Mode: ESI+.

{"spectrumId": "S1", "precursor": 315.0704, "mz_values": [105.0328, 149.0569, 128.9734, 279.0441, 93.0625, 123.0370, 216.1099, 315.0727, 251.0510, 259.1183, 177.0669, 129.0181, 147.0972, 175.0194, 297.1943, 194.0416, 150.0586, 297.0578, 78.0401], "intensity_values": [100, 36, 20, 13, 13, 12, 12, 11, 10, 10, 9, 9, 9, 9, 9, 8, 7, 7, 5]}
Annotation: The ion is C13H15O9+. This scan alone may not settle the call. Much of the strong signal is not assigned to this ion. Retention 1.7 min.

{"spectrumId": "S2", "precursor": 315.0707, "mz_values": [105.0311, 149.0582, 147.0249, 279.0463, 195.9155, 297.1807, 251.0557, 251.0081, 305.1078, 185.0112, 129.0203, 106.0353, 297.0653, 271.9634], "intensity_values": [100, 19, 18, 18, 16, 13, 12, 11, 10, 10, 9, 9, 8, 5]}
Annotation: The ion is C13H15O9+. This scan alone may not settle the call. Much of the strong signal is not assigned to this ion. Retention 1.7 min.

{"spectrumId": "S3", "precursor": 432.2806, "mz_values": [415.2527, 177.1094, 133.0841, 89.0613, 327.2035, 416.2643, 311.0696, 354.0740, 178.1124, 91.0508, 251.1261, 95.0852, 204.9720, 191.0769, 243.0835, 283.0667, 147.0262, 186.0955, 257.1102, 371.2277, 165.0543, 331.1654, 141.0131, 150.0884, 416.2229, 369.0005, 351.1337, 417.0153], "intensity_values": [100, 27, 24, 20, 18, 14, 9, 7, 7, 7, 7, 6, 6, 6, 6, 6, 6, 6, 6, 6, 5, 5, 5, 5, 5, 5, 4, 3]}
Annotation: Best ion formula, uncertain: C18H42NO10+. Another ion of the same compound would help confirm this. Retention 2.0 min.
Peak formulas, by exact mass: m/z 415.2527 C18H39O10+ | m/z 371.2277 C16H35O9+ | m/z 165.0543 C9H9O3+ | m/z 95.0852 C7H11+

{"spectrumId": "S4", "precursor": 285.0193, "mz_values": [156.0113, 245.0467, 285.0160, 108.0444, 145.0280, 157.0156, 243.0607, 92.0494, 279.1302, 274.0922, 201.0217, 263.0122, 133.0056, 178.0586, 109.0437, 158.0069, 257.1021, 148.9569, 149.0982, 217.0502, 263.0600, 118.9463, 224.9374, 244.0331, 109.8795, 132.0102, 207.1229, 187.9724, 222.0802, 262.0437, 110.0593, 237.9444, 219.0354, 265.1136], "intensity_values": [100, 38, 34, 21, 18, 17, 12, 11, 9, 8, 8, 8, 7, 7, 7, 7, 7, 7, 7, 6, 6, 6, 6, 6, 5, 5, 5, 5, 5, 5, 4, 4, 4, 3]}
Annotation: [M+H]+ of C10H9ClN4O2S; best candidate, uncertain: Sulfaclozine, Nc1ccc(S(=O)(=O)Nc2cncc(Cl)n2)cc1. Retention 2.2 min.
Peak formulas, by exact mass: m/z 201.0217 C9H5N4S+ | m/z 156.0113 C6H6NO2S+ | m/z 148.9569 C3H2ClN2OS+ | m/z 132.0102 C4H6NO2S+ | m/z 118.9463 C2ClN2S+ | m/z 110.0593 C6H8NO+ | m/z 108.0444 C6H6NO+ | m/z 92.0494 C6H6N+
Chance of each structure for C10H9ClN4O2S [M+H]+: Sulfaclozine, Nc1ccc(S(=O)(=O)Nc2cncc(Cl)n2)cc1 58% | Sulfachloropyridazine, Nc1ccc(S(=O)(=O)Nc2ccc(Cl)nn2)cc1 34% | none of these 8%

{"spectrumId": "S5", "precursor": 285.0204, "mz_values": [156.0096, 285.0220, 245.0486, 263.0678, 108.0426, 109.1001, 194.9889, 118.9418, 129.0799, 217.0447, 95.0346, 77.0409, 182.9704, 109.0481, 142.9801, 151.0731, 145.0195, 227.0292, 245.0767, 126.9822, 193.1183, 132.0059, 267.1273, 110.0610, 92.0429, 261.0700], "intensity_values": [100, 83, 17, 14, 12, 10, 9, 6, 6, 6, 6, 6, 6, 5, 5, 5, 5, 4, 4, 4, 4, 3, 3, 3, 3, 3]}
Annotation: [M+H]+ of C10H9ClN4O2S; best candidate, uncertain: Sulfaclozine, Nc1ccc(S(=O)(=O)Nc2cncc(Cl)n2)cc1. Retention 2.2 min.
Chance of each structure for C10H9ClN4O2S [M+H]+: Sulfaclozine, Nc1ccc(S(=O)(=O)Nc2cncc(Cl)n2)cc1 58% | Sulfachloropyridazine, Nc1ccc(S(=O)(=O)Nc2ccc(Cl)nn2)cc1 34% | none of these 8%

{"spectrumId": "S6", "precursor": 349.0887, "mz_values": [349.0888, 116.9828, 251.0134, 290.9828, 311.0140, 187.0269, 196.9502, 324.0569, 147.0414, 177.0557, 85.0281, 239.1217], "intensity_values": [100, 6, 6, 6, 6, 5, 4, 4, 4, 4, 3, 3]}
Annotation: Best ion formula, uncertain: C15H18NaO8+. This scan alone may not settle the call. Retention 1.5 min.

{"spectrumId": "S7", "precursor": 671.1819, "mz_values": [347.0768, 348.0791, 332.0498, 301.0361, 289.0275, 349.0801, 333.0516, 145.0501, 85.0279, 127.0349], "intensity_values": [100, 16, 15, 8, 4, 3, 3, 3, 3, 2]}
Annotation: Likely formula C29H34O18 ([M+H]+, ion C29H35O18+). Class: Flavonoids. Retention 2.3 min.
Peak formulas, by exact mass: m/z 347.0768 C17H15O8+
Chance of each structure for C29H34O18 [M+H]+: COc1cc(-c2oc3cc(O)c(OC)c(O)c3c(=O)c2OC2OC(COC3OC(CO)C(O)C(O)C3O)C(O)C(O)C2O)ccc1O 8% | Limocitrin 3-O-sophoroside, COc1cc(-c2oc3c(OC)c(O)cc(O)c3c(=O)c2OC2OC(CO)C(O)C(O)C2OC2OC(CO)C(O)C(O)C2O)ccc1O 3% | COc1cc(-c2oc3c(OC)c(O)cc(O)c3c(=O)c2OC2OC(COC3OC(CO)C(O)C(O)C3O)C(O)C(O)C2O)ccc1O (in silico) 3% | none of these 86%

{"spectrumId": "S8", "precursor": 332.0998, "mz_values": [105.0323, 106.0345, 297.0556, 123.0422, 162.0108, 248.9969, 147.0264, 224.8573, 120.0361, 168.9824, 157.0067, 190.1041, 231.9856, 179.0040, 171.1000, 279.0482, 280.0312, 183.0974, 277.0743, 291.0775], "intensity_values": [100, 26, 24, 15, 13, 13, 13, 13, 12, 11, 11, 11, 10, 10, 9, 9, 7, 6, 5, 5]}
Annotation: Best ion formula, uncertain: C13H18NO9+. This scan alone may not settle the call. Much of the strong signal is not assigned to this ion. Retention 1.6 min.

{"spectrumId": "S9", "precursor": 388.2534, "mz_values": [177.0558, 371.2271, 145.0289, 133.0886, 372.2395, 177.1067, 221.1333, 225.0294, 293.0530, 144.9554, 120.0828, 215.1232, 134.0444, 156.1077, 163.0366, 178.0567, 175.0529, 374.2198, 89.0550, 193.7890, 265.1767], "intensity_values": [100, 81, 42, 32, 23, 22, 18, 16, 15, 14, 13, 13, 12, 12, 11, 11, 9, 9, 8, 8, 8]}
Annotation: The ion is C16H38NO9+. This scan alone may not settle the call. Retention 1.8 min.

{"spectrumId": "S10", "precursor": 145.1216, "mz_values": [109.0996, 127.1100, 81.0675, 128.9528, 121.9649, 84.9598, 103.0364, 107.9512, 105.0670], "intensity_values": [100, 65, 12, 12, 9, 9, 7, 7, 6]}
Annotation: Likely formula C8H16O2 ([M+H]+, ion C8H17O2+). This scan alone may not settle the call. Retention 1.9 min.
Peak formulas, by exact mass: m/z 109.0996 C8H13+

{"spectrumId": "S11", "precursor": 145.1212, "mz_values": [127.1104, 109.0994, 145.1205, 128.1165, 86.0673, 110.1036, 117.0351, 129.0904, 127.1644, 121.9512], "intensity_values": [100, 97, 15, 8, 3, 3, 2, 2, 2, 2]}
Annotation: Likely formula C8H16O2 ([M+H]+, ion C8H17O2+). This scan alone may not settle the call. Retention 2.0 min.
Peak formulas, by exact mass: m/z 145.1205 C8H17O2+ precursor | m/z 127.1104 C8H15O+

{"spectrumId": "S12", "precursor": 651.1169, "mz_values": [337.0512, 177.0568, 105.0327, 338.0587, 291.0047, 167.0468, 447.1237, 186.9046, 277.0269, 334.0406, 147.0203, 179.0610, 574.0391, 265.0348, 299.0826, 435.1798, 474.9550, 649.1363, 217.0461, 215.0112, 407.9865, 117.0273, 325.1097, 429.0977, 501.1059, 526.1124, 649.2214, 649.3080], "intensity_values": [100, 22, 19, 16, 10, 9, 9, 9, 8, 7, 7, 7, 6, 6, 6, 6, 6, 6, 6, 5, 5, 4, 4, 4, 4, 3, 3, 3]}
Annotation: Best ion formula, uncertain: C26H28NaO18+. Retention 1.6 min.
Peak formulas, by exact mass: m/z 474.9550 C13H8NaO18+ | m/z 265.0348 C12H9O7+ | m/z 217.0461 C10H10NaO4+ | m/z 167.0468 C10H8NaO+ | m/z 105.0327 C7H5O+

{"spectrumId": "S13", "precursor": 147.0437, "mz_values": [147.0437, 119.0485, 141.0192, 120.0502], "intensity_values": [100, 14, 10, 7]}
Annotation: Best ion formula, uncertain: C9H7O2+. Retention 1.5 min.

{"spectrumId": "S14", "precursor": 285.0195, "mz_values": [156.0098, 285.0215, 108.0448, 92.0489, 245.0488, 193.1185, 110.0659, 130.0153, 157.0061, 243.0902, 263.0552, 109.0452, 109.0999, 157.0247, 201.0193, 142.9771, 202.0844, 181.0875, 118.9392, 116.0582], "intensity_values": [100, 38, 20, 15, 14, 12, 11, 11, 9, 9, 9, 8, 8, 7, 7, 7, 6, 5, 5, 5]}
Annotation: [M+H]+ of C10H9ClN4O2S; best candidate, uncertain: Sulfaclozine, Nc1ccc(S(=O)(=O)Nc2cncc(Cl)n2)cc1. Class: Benzene and substituted derivatives. This scan alone may not settle the call. Retention 2.2 min.
Peak formulas, by exact mass: m/z 285.0215 C10H10ClN4O2S+ precursor | m/z 157.0061 C5H5N2O2S+ | m/z 130.0153 C4H5ClN3+ | m/z 108.0448 C6H6NO+ | m/z 92.0489 C6H6N+
Chance of each structure for C10H9ClN4O2S [M+H]+: Sulfaclozine, Nc1ccc(S(=O)(=O)Nc2cncc(Cl)n2)cc1 52% | Sulfachloropyridazine, Nc1ccc(S(=O)(=O)Nc2ccc(Cl)nn2)cc1 31% | sulfachlorpyrazine, Nc1ccc(S(=O)(=O)Nc2cnc(Cl)cn2)cc1 4% | none of these 13%

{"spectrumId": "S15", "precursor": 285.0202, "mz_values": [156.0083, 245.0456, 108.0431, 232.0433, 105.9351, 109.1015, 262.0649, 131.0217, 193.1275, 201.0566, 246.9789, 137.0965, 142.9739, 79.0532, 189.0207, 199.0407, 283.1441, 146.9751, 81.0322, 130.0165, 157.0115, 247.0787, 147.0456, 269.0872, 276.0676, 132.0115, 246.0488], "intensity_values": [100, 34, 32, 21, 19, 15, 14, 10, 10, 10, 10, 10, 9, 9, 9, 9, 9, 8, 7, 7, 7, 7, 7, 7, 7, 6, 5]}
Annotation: [M+H]+ of C10H9ClN4O2S; best candidate, uncertain: Sulfaclozine, Nc1ccc(S(=O)(=O)Nc2cncc(Cl)n2)cc1. Retention 2.2 min.

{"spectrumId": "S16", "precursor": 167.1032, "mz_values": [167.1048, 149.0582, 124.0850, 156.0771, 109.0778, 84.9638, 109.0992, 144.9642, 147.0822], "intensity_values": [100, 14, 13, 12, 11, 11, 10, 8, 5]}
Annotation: Best ion formula, uncertain: C8H16NaO2+. Another ion of the same compound would help confirm this. Retention 1.9 min.

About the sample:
Sample origin: Citrus sinensis
Acquired on: maXis 4G
Preparation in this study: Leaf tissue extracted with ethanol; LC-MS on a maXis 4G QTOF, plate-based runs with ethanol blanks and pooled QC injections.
Material: leaf
Extract: ethanol
Strain: Valencia orange
Title: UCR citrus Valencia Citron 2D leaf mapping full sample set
